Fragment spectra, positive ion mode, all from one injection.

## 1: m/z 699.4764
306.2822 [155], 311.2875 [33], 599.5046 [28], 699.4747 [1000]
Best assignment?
Ion formula probably C39H70O8P+. The selected precursor is its M+2 isotope peak. Retention 574 s.

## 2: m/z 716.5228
282.2789 [43], 306.2795 [1000] (C20H36NO+), 307.2816 [226], 308.2888 [31], 313.2736 [75], 575.5055 [104] (C37H67O4+), 576.5095 [36], 577.5176 [143], 578.5256 [51]
Identity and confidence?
C39H75NO8P+; most likely C39H74NO8P as [M+H]+. No structure assigned. This scan alone may not settle the call. Estimated probability 0.92. Retention 592 s.

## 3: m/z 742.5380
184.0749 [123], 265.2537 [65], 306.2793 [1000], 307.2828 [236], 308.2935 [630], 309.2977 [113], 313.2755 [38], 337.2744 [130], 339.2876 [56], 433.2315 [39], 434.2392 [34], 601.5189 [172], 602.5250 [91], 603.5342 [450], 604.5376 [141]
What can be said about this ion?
The ion is C41H77NO8P+. Retention 592 s.

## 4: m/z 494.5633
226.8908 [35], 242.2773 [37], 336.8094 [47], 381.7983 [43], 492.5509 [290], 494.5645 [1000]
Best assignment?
Likely inorganic or metal-containing ion. Estimated probability 0.65. Retention 606 s.

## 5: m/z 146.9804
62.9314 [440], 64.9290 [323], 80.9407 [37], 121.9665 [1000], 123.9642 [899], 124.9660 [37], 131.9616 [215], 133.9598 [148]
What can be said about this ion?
Likely inorganic or metal-containing ion. Estimated probability 0.80. Retention 610 s.

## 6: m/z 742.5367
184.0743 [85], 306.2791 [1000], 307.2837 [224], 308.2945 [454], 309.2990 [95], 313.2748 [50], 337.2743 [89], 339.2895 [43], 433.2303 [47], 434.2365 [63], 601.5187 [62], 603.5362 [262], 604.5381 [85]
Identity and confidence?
Ion formula probably C41H77NO8P+. Retention 610 s.

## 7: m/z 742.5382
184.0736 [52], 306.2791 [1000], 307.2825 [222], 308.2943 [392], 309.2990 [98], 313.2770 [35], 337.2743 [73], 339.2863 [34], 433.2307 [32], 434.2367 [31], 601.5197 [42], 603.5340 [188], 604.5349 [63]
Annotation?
Ion formula probably C41H77NO8P+. Retention 612 s.

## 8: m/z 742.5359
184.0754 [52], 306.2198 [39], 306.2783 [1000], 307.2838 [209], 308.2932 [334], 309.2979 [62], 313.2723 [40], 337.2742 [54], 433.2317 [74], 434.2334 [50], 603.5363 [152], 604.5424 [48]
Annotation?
Ion formula probably C41H77NO8P+. This scan alone may not settle the call. Retention 628 s.

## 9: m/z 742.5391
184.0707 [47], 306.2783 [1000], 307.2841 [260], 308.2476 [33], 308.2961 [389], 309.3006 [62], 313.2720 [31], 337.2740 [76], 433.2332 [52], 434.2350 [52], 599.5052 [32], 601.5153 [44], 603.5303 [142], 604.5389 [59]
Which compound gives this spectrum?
Ion formula probably C41H77NO8P+. Retention 630 s.

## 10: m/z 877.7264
123.1199 [25], 135.1150 [50], 137.1351 [25], 149.1264 [31], 175.1514 [42], 207.2118 [30] (C15H27+), 262.2263 [23], 283.0193 [23], 305.9828 [23], 373.3446 [25] (C24H46NaO+), 501.3914 [24], 503.4115 [25] (C32H55O4+), 541.4603 [33] (C34H62NaO3+), 557.4542 [25], 597.4865 [197] (C37H66NaO4+), 598.4950 [83] (C37H67NaO4+•), 599.4988 [54], 613.4825 [51] (C37H66NaO5+), 615.4967 [26] (C37H68NaO5+), 859.7206 [26] (C55H96NaO5+ loss of H2O), 874.0967 [47], 874.5991 [63], 875.1041 [29], 875.6608 [26], 875.7156 [27], 877.7284 [1000] (C55H98NaO6+ precursor)
Which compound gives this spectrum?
Ion formula probably C55H98NaO6+. Estimated probability 0.52. Retention 639 s.

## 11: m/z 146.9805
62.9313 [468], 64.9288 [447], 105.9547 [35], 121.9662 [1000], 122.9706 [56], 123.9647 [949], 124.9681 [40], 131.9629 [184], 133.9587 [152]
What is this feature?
Likely inorganic or metal-containing ion. Estimated probability 0.80. Retention 640 s.

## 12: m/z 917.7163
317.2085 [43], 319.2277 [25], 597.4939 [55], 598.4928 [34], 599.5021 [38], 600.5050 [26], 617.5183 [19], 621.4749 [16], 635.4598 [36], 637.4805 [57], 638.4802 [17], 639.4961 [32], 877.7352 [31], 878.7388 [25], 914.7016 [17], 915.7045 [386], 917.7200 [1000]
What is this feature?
Ion formula probably C57H98NaO7+. Retention 643 s.

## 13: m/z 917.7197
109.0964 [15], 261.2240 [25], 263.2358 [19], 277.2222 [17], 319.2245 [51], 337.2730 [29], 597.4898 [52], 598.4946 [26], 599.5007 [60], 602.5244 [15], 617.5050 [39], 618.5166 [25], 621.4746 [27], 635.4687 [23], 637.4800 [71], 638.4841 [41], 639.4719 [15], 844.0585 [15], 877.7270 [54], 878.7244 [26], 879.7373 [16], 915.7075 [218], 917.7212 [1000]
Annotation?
Ion formula probably C57H98NaO7+. This scan alone may not settle the call. Retention 651 s.

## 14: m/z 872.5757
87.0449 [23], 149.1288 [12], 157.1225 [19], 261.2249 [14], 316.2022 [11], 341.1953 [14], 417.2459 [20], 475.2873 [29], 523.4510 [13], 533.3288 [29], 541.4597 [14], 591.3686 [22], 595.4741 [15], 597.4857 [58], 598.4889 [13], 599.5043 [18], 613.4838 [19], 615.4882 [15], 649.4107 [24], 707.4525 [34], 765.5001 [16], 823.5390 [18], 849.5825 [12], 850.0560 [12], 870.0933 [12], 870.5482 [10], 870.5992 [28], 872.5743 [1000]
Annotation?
Fragments with one fitting formula: 157.1225 C9H17O2+, 149.1288 C6H17N2O2+, 87.0449 C4H7O2+. Retention 657 s.

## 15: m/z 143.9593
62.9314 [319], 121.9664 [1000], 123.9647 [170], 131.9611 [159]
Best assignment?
Likely inorganic or metal-containing ion. Estimated probability 0.80. Retention 667 s.

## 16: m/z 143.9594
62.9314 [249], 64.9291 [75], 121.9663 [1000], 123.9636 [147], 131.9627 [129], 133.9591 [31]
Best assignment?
Likely inorganic or metal-containing ion. Estimated probability 0.80. Retention 672 s.

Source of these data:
Source given for the study: food metagenome
MS platform: maXis
Method: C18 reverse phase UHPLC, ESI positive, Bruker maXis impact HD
Material: Ham_smoked_or_cured_canned_NS_as_to_fat_eaten
Extract: ethanol-water (19:1)
Setting: solid material, frozen
Dataset: GFOP - Food - Beverage - Data set 1
